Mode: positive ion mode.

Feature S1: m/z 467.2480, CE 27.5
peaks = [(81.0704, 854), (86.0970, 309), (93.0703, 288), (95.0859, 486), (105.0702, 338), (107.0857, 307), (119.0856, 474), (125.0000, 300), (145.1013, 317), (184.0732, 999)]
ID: Small ions: 119.0856 C9H11+, 95.0859 C7H11+, 81.0704 C6H9+.

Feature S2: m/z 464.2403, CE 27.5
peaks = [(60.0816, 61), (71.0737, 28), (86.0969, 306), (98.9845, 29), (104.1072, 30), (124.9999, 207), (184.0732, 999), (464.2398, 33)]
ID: Tentative formulas, best first: C21H39NO8P+ (score 0.79, explains 79%); C26H35NNaO5+ (score 0.11, explains 79%). If right, neutral C21H38NO8P, [M+H]+. Assuming C21H39NO8P+: fragments: 184.0732 C5H15NO4P+, 124.9999 C2H6O4P+, 86.0969 C5H12N+, 60.0816 C3H10N+.

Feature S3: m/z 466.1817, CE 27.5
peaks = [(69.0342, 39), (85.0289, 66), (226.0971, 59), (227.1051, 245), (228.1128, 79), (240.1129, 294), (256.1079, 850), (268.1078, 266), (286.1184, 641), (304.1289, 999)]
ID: Mass differences fit C6H10O5 to 304.1289, C6H12O6 to 286.1184. Fragments: 304.1289 C15H18N3O4+, 286.1184 C15H16N3O3+, 268.1078 C15H14N3O2+, 256.1079 C14H14N3O2+, 240.1129 C14H14N3O+, 228.1128 C13H14N3O+. Tentative composition C21H28N3O9+.

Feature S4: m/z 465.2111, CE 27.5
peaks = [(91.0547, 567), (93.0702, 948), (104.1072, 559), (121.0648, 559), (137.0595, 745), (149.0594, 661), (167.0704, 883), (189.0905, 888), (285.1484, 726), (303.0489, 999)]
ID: Mass differences fit C6H12O6 to 285.1484. Small ions: 167.0704 C9H11O3+, 93.0702 C7H9+, 91.0547 C7H7+. Commonly read as 91.0547 (benzyl or tropylium), though other structures fit.

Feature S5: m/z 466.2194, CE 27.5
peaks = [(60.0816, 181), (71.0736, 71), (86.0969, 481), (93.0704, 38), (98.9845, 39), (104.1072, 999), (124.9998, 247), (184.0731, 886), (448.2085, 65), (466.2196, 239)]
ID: Tentative composition C20H37NO9P+.

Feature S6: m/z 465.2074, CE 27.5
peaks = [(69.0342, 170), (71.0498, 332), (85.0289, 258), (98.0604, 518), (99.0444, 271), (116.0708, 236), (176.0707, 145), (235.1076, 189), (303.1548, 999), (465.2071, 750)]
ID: Mass differences fit C6H10O5 to 303.1548. Tentatively COC1=C(NC(CCC(N)=O)COC2OC(CO)C(O)C(O)C2O)CC(O)(CO)CC1=O or a related isomer (C19H32N2O11, [M+H]+).
Ranked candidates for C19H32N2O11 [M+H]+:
- COC1=C(NC(CCC(N)=O)COC2OC(CO)C(O)C(O)C2O)CC(O)(CO)CC1=O, p=26%
- COC1=C(NC(CCC(N)=O)COC2C(CO)OC(O)C(O)C2O)CC(O)(CO)CC1=O, p=13%
- something else, p=61%

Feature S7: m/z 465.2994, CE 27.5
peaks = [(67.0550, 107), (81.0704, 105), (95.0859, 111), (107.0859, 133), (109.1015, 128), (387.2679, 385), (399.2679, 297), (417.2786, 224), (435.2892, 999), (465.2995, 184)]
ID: Mass differences fit CH2O to 435.2892. Peaks explained: 435.2892 C29H39O3+, 387.2679 C28H35O+. Tentative composition C30H41O4+.
Ranked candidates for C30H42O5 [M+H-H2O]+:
- Coronalolide, C=C1C(=O)OC2CC3C4(C)CCC(C(C)CCC=C(C)C=O)C4(C)CCC34CC4(CCC(=O)O)C12, p=10%
- something else, p=90%

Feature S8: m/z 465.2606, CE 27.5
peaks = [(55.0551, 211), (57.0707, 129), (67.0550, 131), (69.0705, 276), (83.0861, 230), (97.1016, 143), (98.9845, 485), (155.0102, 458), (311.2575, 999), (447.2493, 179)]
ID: Assigned ions: 311.2575 C19H35O3+, 98.9845 H4O4P+. Likely the lipid LPG 16:1 (C22H43O9P, [M+H-H2O]+).

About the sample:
Source given for the study: Catalpa ovata
Mass spectrometer: Q Exactive
Study: Reference metabolome of Catalpa ovata, several tissues, redundant spectra removed
